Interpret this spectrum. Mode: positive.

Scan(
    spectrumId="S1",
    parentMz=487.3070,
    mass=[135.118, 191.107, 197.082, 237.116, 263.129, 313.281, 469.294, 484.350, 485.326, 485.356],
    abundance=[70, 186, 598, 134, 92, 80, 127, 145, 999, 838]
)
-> Ion formula probably C29H43O6+. A better scan would help confirm this. Some main peaks are unassigned, so the spectrum may be mixed. Eluted at 587 s.

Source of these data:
Sample origin: Mus musculus
Acquired on: maXis
Study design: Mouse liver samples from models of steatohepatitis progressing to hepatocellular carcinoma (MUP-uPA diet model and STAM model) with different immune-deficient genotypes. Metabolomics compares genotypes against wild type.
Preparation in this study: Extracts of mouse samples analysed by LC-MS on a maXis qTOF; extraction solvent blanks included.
Genotype: Cd8a knockout
Model: MUP-uPA
Data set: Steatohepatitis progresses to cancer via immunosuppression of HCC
